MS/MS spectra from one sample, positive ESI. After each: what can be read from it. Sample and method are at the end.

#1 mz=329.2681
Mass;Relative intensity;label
81.0704;999;C6H9+
67.0549;781;C5H7+
95.0859;758;C7H11+
109.1014;335;C8H13+
55.0551;292;C4H7+
279.2310;285;
93.0701;280;C7H9+
69.0706;260;C5H9+
79.0547;219;C6H7+
107.0857;205;C8H11+
121.1011;185;C9H13+
123.1168;150;C9H15+
83.0860;147;C6H11+
91.0546;145;C7H7+
133.1013;118;C10H13+ loss of C9H24O4
105.0701;116;C8H9+
119.0856;115;C9H11+
261.2205;115;C18H29O+ loss of CH8O3
Interpretation: Ion C19H37O4+, likely [M+H]+ of C19H36O4; structure open. Estimated probability 0.87. Energy setting: 27.5.

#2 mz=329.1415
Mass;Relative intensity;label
105.0008;999;C3H5O2S+
86.9904;696;C3H3OS+
69.0342;671;C4H5O+
58.9958;400;C2H3S+
139.1117;320;C9H15O+ loss of C7H10O4S
163.0422;229;C6H11O3S+ loss of C10H14O2
87.0445;142;C4H7O2+
117.0370;140;C5H9OS+
191.0370;119;C7H11O4S+ loss of C9H14O
99.0266;107;C5H7S+
145.0318;83;C6H9O2S+ loss of C10H16O3
149.0265;72;C5H9O3S+ loss of C11H16O2
329.1407;48;precursor
95.0859;47;C7H11+
121.1014;47;C9H13+
73.0113;42;C3H5S+
55.0551;40;C4H7+
207.1378;39;
Interpretation: Best ion formula, uncertain: C16H25O5S+. Estimated probability 0.51. Energy setting: 27.5.

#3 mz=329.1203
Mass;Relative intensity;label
329.1200;999;precursor
203.0525;52;C6H12NaO6+ loss of C7H10O2
98.9841;7;
92.0908;6;
185.0419;6;C6H10NaO5+ loss of C7H12O3
279.8324;6;
290.9178;5;
Interpretation: Best ion formula, uncertain: C13H22NaO8+. Estimated probability 0.66. Energy setting: 27.5.
Ranked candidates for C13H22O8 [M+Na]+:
  CC1=C(OC2OC(CO)C(O)C(O)C2O)CC(C)OC1O: 0.14
  none of these: 0.86

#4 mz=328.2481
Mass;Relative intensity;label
67.0550;999;C5H7+
79.0547;758;C6H7+
91.0546;639;C7H7+
81.0704;611;C6H9+
93.0703;583;C7H9+
55.0550;492;C4H7+
105.0702;471;C8H9+
95.0859;447;C7H11+
109.1014;440;C8H13+
107.0857;409;C8H11+
95.0495;358;C6H7O+
69.0706;326;C5H9+
119.0856;306;C9H11+
133.1012;244;C10H13+ loss of C8H21NO4
137.0964;217;C9H13O+ loss of C9H21NO3
121.1011;213;C9H13+
275.2005;207;C18H27O2+ loss of 2 H2O + NH3
83.0860;192;C6H11+
Interpretation: Ion C18H34NO4+, likely [M+NH4]+ of C18H30O4; structure open. Estimated probability 0.88. Energy setting: 27.5.

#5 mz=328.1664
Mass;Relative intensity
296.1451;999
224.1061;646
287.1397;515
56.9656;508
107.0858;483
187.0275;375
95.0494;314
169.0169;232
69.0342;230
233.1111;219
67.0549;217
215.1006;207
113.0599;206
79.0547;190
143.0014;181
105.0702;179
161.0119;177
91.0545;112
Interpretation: Fragments with one fitting formula: 113.0599 C6H9O2+, 107.0858 C8H11+, 105.0702 C8H9+, 95.0494 C6H7O+, 91.0545 C7H7+, 79.0547 C6H7+. Energy setting: 27.5.

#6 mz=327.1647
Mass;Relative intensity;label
97.0650;999;C6H9O+
129.0909;566;C7H13O2+ loss of C6H14O7
69.0705;524;C5H9+
71.0497;310;C4H7O+
59.0499;261;C3H7O+
85.0289;198;C4H5O2+
85.0652;196;C5H9O+
73.0653;182;C4H9O+
165.1119;180;C7H17O4+ loss of C6H10O5
115.0754;110;C6H11O2+
89.0602;91;C4H9O2+
67.0549;77;C5H7+
57.0342;73;C3H5O+
99.0808;73;C6H11O+
79.0546;68;C6H7+
130.0862;67;
112.0758;50;
69.0340;49;C4H5O+
Interpretation: Ion C13H27O9+, likely [M+H]+ of C13H26O9; structure open. Estimated probability 0.86. Energy setting: 27.5.
Ranked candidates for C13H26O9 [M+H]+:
  CCC(O)C(OC1OC(CO)C(O)C(O)C1O)C(CO)OC: 0.21
  COC(CCO)C(OC1OC(CO)C(O)C(O)C1O)C(C)O: 0.20
  CCC(O)OC(CO)C(C)OC1OC(CO)C(O)C(O)C1O: 0.04
  none of these: 0.55

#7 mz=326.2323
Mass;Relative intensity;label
95.0858;999;C7H11+
67.0549;554;C5H7+
81.0704;356;C6H9+
93.0702;326;C7H9+
79.0547;280;C6H7+
91.0546;239;C7H7+
123.0804;232;C8H11O+
81.0340;212;C5H5O+
105.0701;189;C8H9+
55.0550;176;C4H7+
107.0857;145;C8H11+
107.0493;144;C7H7O+
95.0495;131;C6H7O+
291.1940;120;
109.1013;119;C8H13+
69.0705;111;C5H9+
119.0857;110;C9H11+
133.1010;110;C10H13+ loss of C8H19NO4
Interpretation: Ion C18H32NO4+, likely [M+NH4]+ of C18H28O4; structure open. Estimated probability 0.79. Energy setting: 27.5.

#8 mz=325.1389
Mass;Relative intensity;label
191.0812;999;C10H11N2O2+ from *n1c(=O)c(=O)[nH]c2cc(C)c(C)cc21
307.1281;194;C15H19N2O5+ loss of H2O
325.1389;190;precursor
69.0341;187;C4H5O+
81.0340;181;C5H5O+
173.0709;155;C10H9N2O+ loss of C5H12O5
147.0915;132;C9H11N2+ loss of C6H10O6
145.0759;87;C9H9N2+ loss of C6H12O6
118.0653;73;C8H8N+
71.0498;61;C4H7O+
175.0869;55;C10H11N2O+ loss of C5H10O5
99.0444;49;C5H7O2+
163.0389;43;C9H7O3+ loss of C6H14N2O3
85.0288;41;C4H5O2+
57.0343;40;C3H5O+
55.0186;24;
53.0392;19;
92.0897;14;
Interpretation: [M+H]+ of C15H20N2O6, probably Quinoxalinedione + 2Methyl +, Cc1cc2[nH]c(=O)c(=O)n(CC(O)C(O)C(O)CO)c2cc1C. Estimated probability 0.82. Energy setting: 27.5.
Ranked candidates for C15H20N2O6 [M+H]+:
  Quinoxalinedione + 2Methyl +, Cc1cc2[nH]c(=O)c(=O)n(CC(O)C(O)C(O)CO)c2cc1C: 0.82
  none of these: 0.18

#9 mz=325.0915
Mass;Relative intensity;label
259.0594;999;C14H11O5+ loss of CH6O3
231.0283;648;C12H7O5+ loss of C3H10O3
187.0749;491;C12H11O2+ loss of C3H6O6
216.0414;231;C12H8O4+•
145.0759;228;
85.0288;186;C4H5O2+
163.0862;174;
172.0514;140;C11H8O2+•
187.0391;137;C11H7O3+ loss of C4H10O5
198.0307;129;
189.0542;104;C11H9O3+ loss of C4H8O5
117.0700;97;C9H9+
144.0566;97;
145.0647;89;C10H9O+ loss of C5H8O7
69.0342;84;C4H5O+
115.0544;84;C9H7+
201.0535;82;
174.0305;69;
Interpretation: Best ion formula, uncertain: C15H17O8+. Estimated probability 0.87. Energy setting: 27.5.

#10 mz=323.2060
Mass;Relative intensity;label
69.0705;999;C5H9+
83.0860;362;C6H11+
55.0550;177;C4H7+
161.1533;154;C9H21O2+ loss of C6H10O5
85.0290;118;C4H5O2+
57.0706;109;C4H9+
143.1428;62;C9H19O+ loss of C6H12O6
122.0601;45;
125.1327;44;C9H17+ loss of C6H14O7
97.0287;36;
69.0341;34;
150.0550;25;
67.0549;14;
81.0704;13;
53.0030;12;
92.0935;12;
95.0857;12;
73.0292;10;
Interpretation: Best ion formula, uncertain: C15H31O7+. Estimated probability 0.86. Energy setting: 27.5.

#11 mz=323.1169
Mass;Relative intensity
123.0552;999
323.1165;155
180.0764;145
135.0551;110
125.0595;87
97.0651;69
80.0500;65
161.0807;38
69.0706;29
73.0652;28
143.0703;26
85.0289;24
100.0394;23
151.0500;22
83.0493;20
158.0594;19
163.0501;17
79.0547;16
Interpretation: Candidate ion formulas, none certain: C14H19N4O3S+ 0.56. If right, neutral C14H18N4O3S, [M+H]+. Assuming C14H19N4O3S+: main product ions: 180.0764 C8H10N3O2+, 135.0551 C7H7N2O+, 123.0552 C6H7N2O+, 97.0651 C6H9O+, 80.0500 C5H6N+. Energy setting: 27.5.

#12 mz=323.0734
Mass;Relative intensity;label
323.0732;999;precursor
185.0417;436;C6H10NaO5+ loss of C7H6O3
85.0289;347;C4H5O2+
161.0213;261;C7H6NaO3+ loss of C6H10O5
69.0341;237;C4H5O+
97.0286;131;C5H5O2+
203.0526;107;C6H12NaO6+ loss of C7H4O2
81.0340;97;C5H5O+
136.0755;97;
95.0859;93;C7H11+
57.0342;80;C3H5O+
140.0703;42;
61.0291;40;C2H5O2+
127.0388;39;C6H7O3+ loss of C7H9NaO5
109.0284;36;C6H5O2+
56.9655;33;
141.0907;33;C8H13O2+ loss of C5H3NaO6
81.0705;29;C6H9+
Interpretation: Tentatively Benzoic acid + 1O, O-Hex, O=C(O)c1ccccc1OC1OC(CO)C(O)C(O)C1O or a related isomer (C13H16O8, [M+Na]+). Class: Organooxygen compounds. Estimated probability 0.51. Energy setting: 27.5.
Ranked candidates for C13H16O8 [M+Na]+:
  Benzoic acid + 1O, O-Hex, O=C(O)c1ccccc1OC1OC(CO)C(O)C(O)C1O: 0.13
  glucosyl salicylate, O=C(OC1OC(CO)C(O)C(O)C1O)c1ccccc1O: 0.06
  none of these: 0.81

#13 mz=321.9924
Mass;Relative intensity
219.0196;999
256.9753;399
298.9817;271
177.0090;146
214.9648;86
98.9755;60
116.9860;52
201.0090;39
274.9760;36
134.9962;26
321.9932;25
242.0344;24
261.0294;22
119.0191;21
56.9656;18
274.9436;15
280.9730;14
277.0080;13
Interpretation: Not annotated. Energy setting: 27.5.

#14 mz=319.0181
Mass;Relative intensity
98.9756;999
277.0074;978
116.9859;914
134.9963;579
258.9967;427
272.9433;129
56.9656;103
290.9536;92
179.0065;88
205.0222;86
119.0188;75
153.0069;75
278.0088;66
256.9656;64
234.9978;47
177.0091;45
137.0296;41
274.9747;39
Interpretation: Reads as calcium adduct ion (CaC13H13NO4S+). Estimated probability 0.59. Energy setting: 27.5.

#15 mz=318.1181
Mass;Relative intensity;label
121.0284;999;C7H5O2+ loss of C6H15NO6
139.0388;688;C7H7O3+ loss of C6H13NO5
85.0289;151;C4H5O2+
97.0287;45;C5H5O2+
69.0341;40;C4H5O+
61.0291;32;
81.0340;20;
145.0493;19;
109.0286;16;
127.0387;14;
57.0343;13;
65.0393;13;
73.0290;12;
Interpretation: Tentatively Benzoic acid + 1O, O-Hex, O=C(O)c1ccc(OC2OC(CO)C(O)C(O)C2O)cc1 or a related isomer (C13H16O8, [M+NH4]+). Class: Organooxygen compounds. Estimated probability 0.61. Energy setting: 27.5.
Ranked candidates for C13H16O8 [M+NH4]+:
  Benzoic acid + 1O, O-Hex, O=C(O)c1ccc(OC2OC(CO)C(O)C(O)C2O)cc1: 0.14
  glucosyl salicylate, O=C(OC1OC(CO)C(O)C(O)C1O)c1ccccc1O: 0.04
  1-(4-Hydroxybenzoyl)glucose, O=C(OC1OC(CO)C(O)C(O)C1O)c1ccc(O)cc1: 0.04
  none of these: 0.78

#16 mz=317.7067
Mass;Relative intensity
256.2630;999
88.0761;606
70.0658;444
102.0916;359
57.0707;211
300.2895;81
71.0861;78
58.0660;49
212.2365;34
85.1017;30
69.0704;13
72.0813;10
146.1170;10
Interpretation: Fragments with one fitting formula: 102.0916 C5H12NO+, 88.0761 C4H10NO+, 71.0861 C5H11+. Energy setting: 27.5.

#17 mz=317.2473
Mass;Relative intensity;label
299.2360;999;
281.2257;984;C21H29+ loss of 2 H2O
145.1010;727;C11H13+ loss of C10H20O2
81.0704;598;C6H9+
105.0701;584;C8H9+
107.0858;578;C8H11+
95.0859;556;C7H11+
159.1167;525;C12H15+ loss of C9H18O2
93.0703;504;C7H9+
119.0856;443;C9H11+ loss of C12H22O2
317.2461;439;precursor
147.1168;408;C11H15+ loss of C10H18O2
133.1010;399;C10H13+ loss of C11H20O2
79.0548;374;C6H7+
131.0856;373;C10H11+ loss of C11H22O2
67.0550;344;C5H7+
121.1011;334;C9H13+ loss of C12H20O2
109.1013;327;C8H13+
Interpretation: Ion C21H33O2+, likely [M+H]+ of C21H32O2; structure open. Estimated probability 0.98. Energy setting: 27.5.
Ranked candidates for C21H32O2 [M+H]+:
  pregnenolone, CC(=O)C1CCC2C3CC=C4CC(O)CCC4(C)C3CCC12C: 0.28
  CC(=O)C1CCC2C3CC=C4CC(O)CC(C)C4C3CCC12C: 0.11
  CC12CCC(O)CC1CCC1C2CCC23CCC(=O)C2CCC13: 0.03
  none of these: 0.58

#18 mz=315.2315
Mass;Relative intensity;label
297.2202;999;
159.1165;779;C12H15+ loss of C9H16O2
157.1014;610;C12H13+ loss of C9H18O2
145.1008;562;C11H13+ loss of C10H18O2
315.2314;471;precursor
279.2099;462;
95.0858;430;C7H11+
105.0701;428;C8H9+
85.0652;412;C5H9O+
107.0856;395;C8H11+
131.0852;377;C10H11+ loss of C11H20O2
81.0703;355;C6H9+
98.9754;332;
133.1011;329;C10H13+ loss of C11H18O2
91.0545;314;C7H7+
171.1167;301;C13H15+ loss of C8H16O2
93.0701;295;C7H9+
116.9859;288;
Interpretation: Ion formula C21H31O2+; adduct and structure open. Class: Steroids and steroid derivatives. Estimated probability 1.00. Energy setting: 27.5.
Ranked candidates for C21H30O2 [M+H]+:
  7-Dehydropregnenolone, CC(=O)C1CCC2C3=CC=C4CC(O)CCC4(C)C3CCC12C: 0.35
  none of these: 0.65

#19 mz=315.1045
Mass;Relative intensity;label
315.1043;999;precursor
203.0522;81;C6H12NaO6+ loss of C6H8O2
98.9758;65;
85.0288;59;C4H5O2+
82.0656;48;
116.9859;47;
105.0337;45;C7H5O+
59.0498;41;C3H7O+
153.0656;38;
69.0341;17;C4H5O+
97.0286;17;C5H5O2+
117.0370;17;
57.0342;13;C3H5O+
56.9656;12;
134.9969;12;
161.0290;12;
269.0796;12;
71.0496;11;C4H7O+
Interpretation: Best ion formula, uncertain: C12H20NaO8+. Estimated probability 0.70. Energy setting: 27.5.

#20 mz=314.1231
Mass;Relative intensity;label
134.0599;999;C8H8NO+ loss of C6H12O6
106.0653;172;C7H8N+
91.0546;153;C7H7+
152.0704;76;C8H10NO2+ loss of C6H10O5
109.0650;56;C7H9O+
85.0288;47;C4H5O2+
116.0495;36;
97.0286;24;
147.0442;23;
136.0617;21;
119.0603;19;
69.0342;18;
65.0392;14;
79.0547;14;
211.0613;13;
98.9756;10;
107.0493;10;
Interpretation: Tentatively CNc1ccccc1C(=O)OC1OC(CO)C(O)C(O)C1O or a related isomer (C14H19NO7, [M+H]+). Estimated probability 0.51. Energy setting: 27.5.
Ranked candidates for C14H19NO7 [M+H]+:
  CNc1ccccc1C(=O)OC1OC(CO)C(O)C(O)C1O: 0.39
  none of these: 0.61

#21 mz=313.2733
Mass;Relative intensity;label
313.2734;999;precursor
57.0707;804;C4H9+
71.0862;461;C5H11+
57.0343;317;C3H5O+
95.0857;277;C7H11+
81.0704;212;C6H9+
85.1017;186;C6H13+
55.0550;160;C4H7+
83.0859;143;C6H11+
67.0549;142;C5H7+
69.0705;124;C5H9+
109.1015;117;C8H13+
97.1018;47;C7H13+
257.2477;41;C16H33O2+ loss of C3H4O
103.0763;38;C5H11O2+
89.0600;34;
53.0027;29;
231.7843;28;
Interpretation: Probably MG 16:0, C19H38O4, as [M+H-H2O]+. Estimated probability 0.84. Energy setting: 27.5.

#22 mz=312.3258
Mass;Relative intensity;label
312.3255;999;precursor
55.0550;289;C4H7+
69.0705;203;C5H9+
62.0608;135;C2H8NO+
83.0859;105;C6H11+
57.0705;70;C4H9+
294.3158;54;C20H40N+ loss of H2O
210.1202;29;
97.1014;26;C7H13+
58.0656;19;C3H8N+
71.0861;19;C5H11+
67.0546;15;C5H7+
104.9919;15;
59.9871;13;
Interpretation: Ion C20H42NO+, likely [M+H]+ of C20H41NO; structure open. Estimated probability 0.85. Energy setting: 27.5.
Ranked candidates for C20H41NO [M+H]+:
  2-[[(Z)-octadec-9-enyl]amino]ethanol, CCCCCCCCC=CCCCCCCCCNCCO: 0.46
  none of these: 0.54

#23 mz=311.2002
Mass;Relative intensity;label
293.1891;999;
311.1998;711;precursor
219.1164;476;
131.0855;276;C10H11+ loss of C11H16O2
278.1665;235;C20H22O+•
119.0853;205;C9H11+ loss of C12H16O2
133.1006;204;C10H13+ loss of C11H14O2
81.0704;202;C6H9+
105.0703;190;C8H9+
173.0955;190;C12H13O+ loss of C9H14O
95.0856;176;C7H11+
159.0802;151;C11H11O+ loss of C10H16O
275.1784;150;
193.1011;108;C15H13+ loss of C6H14O2
145.1008;106;C11H13+ loss of C10H14O2
91.0546;104;C7H7+
223.1479;100;C17H19+ loss of C4H8O2
155.0855;99;C12H11+ loss of C9H16O2
Interpretation: Ion formula C21H27O2+; adduct and structure open. Estimated probability 1.00. Energy setting: 27.5.

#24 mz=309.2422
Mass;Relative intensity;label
79.0548;999;C6H7+
179.1427;966;C12H19O+ loss of C7H14O2
67.0548;900;C5H7+
93.0701;862;C7H9+
95.0860;749;C7H11+
71.0861;736;C5H11+
81.0704;702;C6H9+
277.2154;678;
55.0549;547;C4H7+
99.0806;476;C6H11O+
107.0856;460;C8H11+
135.1167;399;C10H15+ loss of C9H18O3
91.0545;374;C7H7+
121.1011;361;C9H13+ loss of C10H20O3
83.0496;349;C5H7O+
69.0704;332;C5H9+
97.0652;329;C6H9O+
119.0853;328;C9H11+ loss of C10H22O3
Interpretation: Tentatively the lipid FA 18:3;O methyl ester (C19H32O3, [M+H]+). Estimated probability 0.64. Energy setting: 27.5.

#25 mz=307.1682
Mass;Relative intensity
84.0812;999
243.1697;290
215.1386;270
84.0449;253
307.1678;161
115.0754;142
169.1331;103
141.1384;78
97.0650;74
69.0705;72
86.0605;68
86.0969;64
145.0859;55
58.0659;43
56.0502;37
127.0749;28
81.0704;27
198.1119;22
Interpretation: Candidate ion formulas, none certain: C13H27N2O4S+ 0.79. If right, neutral C13H26N2O4S, [M+H]+. Assuming C13H27N2O4S+: fragment formulas: 243.1697 C12H23N2O3+, 215.1386 C10H19N2O3+, 169.1331 C9H17N2O+, 145.0859 C7H13O3+, 141.1384 C8H17N2+, 115.0754 C6H11O2+, 97.0650 C6H9O+, 86.0969 C5H12N+, 86.0605 C4H8NO+, 84.0812 C5H10N+, 84.0449 C4H6NO+, 69.0705 C5H9+, 58.0659 C3H8N+. Energy setting: 27.5.

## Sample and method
Species named by the depositors: Crataegus pinnatifida
MS platform: Q Exactive
Dataset: Reference metabolome of Crataegus pinnatifida, several tissues, redundant spectra removed
